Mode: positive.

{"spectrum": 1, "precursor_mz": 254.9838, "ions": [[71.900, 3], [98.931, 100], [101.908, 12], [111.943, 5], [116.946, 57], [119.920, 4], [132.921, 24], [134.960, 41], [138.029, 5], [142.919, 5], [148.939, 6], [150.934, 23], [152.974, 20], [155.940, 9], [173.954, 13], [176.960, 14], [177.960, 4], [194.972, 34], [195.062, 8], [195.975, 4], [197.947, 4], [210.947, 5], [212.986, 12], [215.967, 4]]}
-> Likely inorganic or metal-containing ion. Confidence 0.80. RT 5 s.

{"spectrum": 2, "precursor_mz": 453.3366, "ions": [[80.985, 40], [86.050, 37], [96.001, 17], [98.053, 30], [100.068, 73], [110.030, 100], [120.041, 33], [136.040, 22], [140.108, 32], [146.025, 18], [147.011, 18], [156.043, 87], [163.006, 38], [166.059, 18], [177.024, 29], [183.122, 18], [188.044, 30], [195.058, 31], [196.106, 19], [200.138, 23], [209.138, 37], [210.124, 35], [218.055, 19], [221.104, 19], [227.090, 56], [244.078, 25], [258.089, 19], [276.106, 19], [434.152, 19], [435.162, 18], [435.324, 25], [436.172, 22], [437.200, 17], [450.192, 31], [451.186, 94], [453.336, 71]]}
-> Precursor loses H2O to 435.324. By mass alone: 140.108 C8H14NO+. RT 182 s.

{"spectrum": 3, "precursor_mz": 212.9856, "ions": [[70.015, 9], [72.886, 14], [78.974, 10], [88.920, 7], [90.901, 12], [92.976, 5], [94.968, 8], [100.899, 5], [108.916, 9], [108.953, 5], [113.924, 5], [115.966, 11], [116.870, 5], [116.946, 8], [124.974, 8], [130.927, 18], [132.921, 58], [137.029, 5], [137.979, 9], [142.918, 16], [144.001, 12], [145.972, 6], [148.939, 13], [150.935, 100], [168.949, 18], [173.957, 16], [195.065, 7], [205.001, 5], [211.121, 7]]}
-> Likely inorganic or metal-containing ion. Confidence 0.80. RT 11 s.

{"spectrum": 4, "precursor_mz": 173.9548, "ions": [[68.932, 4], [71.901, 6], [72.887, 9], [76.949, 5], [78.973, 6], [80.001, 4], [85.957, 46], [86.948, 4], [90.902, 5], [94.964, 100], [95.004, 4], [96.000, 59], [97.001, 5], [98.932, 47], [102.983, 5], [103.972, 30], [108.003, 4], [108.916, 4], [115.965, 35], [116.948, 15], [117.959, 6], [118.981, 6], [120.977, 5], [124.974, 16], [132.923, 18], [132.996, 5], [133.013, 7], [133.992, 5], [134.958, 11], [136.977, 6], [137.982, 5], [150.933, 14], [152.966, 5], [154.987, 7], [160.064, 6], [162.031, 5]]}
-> Likely inorganic or metal-containing ion. Confidence 0.80. RT 12 s.

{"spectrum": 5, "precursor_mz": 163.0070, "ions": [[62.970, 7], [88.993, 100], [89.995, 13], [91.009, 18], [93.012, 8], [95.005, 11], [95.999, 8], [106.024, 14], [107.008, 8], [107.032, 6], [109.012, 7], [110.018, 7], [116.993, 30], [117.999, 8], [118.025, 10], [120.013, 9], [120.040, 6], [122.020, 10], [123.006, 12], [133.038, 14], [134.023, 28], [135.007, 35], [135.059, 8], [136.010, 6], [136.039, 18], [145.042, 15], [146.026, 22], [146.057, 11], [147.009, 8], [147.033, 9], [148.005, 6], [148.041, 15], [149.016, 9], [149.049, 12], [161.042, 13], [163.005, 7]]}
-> Probably not a sample metabolite as such: calcium adduct ion, CaC2H8N4Cl+. Confidence 0.50. RT 87 s.

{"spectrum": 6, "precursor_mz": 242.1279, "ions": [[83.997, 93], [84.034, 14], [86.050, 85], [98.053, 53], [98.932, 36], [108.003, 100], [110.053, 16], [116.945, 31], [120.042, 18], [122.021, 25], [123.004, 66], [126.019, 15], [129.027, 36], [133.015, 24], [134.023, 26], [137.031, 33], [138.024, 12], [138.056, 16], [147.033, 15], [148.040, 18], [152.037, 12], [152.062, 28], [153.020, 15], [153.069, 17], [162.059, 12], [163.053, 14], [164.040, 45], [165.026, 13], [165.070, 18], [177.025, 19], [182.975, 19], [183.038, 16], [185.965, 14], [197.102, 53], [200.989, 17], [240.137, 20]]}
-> Unknown. RT 81 s.

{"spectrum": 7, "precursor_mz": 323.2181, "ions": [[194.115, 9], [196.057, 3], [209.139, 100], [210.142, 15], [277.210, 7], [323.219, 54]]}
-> Formula candidates: C14H31N2O6+ 0.78. The first would be C14H30N2O6 as [M+H]+. Assuming C14H31N2O6+: fragment formulas: 277.210 C13H29N2O4+, 209.139 C9H21O5+. RT 294 s.

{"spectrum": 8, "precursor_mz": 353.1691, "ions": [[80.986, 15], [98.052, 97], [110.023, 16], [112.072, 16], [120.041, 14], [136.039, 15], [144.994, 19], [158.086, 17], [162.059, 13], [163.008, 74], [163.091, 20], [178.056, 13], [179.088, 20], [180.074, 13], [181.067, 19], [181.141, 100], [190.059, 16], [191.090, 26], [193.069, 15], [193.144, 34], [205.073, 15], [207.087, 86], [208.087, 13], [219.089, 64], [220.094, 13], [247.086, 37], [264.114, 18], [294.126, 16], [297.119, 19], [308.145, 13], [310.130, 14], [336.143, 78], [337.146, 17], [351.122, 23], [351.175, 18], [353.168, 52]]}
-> Precursor loses NH3 to 336.143, CH3NO to 308.145. RT 161 s.

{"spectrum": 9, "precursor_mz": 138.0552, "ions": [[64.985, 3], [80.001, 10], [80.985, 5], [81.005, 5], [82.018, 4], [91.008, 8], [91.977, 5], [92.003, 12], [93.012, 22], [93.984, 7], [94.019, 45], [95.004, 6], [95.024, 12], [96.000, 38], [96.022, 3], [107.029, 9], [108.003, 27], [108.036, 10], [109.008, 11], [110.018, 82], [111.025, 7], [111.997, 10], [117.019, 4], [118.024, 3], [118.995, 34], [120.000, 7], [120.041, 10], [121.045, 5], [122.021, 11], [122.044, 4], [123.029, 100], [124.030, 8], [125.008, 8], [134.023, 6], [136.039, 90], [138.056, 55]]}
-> Ion formula probably C7H8NO2+. This scan alone may not settle the call. Some main peaks are unassigned, so the spectrum may be mixed. RT 28 s.

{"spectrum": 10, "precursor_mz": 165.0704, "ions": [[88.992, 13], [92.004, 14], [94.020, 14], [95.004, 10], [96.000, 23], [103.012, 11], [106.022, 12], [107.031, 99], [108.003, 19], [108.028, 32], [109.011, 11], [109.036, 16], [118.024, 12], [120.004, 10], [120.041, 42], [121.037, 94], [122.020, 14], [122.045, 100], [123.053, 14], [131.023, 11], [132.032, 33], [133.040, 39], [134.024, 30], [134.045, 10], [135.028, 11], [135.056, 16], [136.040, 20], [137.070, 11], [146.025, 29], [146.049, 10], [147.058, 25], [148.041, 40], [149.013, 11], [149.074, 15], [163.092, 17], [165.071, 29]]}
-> Unassigned. RT 154 s.

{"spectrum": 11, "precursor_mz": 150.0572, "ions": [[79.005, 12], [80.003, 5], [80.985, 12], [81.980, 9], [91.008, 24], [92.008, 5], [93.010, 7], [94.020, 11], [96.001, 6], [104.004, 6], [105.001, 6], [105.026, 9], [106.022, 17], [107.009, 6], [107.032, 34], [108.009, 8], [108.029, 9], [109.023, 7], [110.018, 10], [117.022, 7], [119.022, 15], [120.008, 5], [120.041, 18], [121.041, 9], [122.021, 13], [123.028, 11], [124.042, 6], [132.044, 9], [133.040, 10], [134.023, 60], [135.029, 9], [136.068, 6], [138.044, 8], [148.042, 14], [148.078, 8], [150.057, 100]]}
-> Precursor loses C3H6 to 108.009. RT 144 s.

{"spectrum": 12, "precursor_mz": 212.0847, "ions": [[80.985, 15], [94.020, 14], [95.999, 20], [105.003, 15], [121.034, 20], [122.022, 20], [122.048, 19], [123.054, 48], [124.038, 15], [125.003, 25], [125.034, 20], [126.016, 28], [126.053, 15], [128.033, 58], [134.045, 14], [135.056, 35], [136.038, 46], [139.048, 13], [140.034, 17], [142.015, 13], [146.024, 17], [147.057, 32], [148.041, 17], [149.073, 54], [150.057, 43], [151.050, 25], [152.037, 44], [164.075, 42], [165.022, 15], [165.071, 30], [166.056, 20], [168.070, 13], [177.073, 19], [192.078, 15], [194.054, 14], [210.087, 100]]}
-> Precursor loses HF to 192.078. RT 81 s.

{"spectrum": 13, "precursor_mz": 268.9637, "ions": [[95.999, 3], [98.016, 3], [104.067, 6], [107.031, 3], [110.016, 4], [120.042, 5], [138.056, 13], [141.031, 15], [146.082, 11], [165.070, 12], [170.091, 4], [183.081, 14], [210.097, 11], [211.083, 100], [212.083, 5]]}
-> No annotation. RT 19 s.

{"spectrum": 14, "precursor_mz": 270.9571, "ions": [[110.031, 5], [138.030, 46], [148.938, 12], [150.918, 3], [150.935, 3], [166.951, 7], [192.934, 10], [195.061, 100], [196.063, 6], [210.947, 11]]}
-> Likely inorganic or metal-containing ion. Confidence 0.80. RT 11 s.

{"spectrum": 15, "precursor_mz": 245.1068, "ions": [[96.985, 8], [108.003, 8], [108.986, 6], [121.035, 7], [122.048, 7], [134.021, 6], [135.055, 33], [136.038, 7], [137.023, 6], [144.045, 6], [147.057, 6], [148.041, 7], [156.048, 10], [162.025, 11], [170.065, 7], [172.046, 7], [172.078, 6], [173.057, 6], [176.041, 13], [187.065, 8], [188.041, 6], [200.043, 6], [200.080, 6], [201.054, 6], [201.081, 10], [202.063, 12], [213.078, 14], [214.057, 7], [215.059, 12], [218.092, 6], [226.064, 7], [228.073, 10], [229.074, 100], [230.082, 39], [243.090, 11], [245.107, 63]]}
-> Formula candidates: C9H17N4O2S+ 0.11. RT 206 s.

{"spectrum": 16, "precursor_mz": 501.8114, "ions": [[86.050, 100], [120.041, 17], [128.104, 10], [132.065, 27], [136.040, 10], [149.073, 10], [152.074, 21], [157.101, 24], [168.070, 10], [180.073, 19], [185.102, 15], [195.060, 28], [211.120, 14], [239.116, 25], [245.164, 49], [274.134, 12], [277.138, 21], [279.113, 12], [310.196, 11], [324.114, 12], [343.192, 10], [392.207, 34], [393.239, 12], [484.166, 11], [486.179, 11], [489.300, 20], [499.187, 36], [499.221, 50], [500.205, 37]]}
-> By mass alone: 157.101 C12H13+, 132.065 C5H10NO3+. RT 234 s.

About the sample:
Source: Pseudomonas fluorescens
MS platform: impact HD
Material: ground coffee culture extract
Extract: 50% methanol in water
Time: day 0
Title: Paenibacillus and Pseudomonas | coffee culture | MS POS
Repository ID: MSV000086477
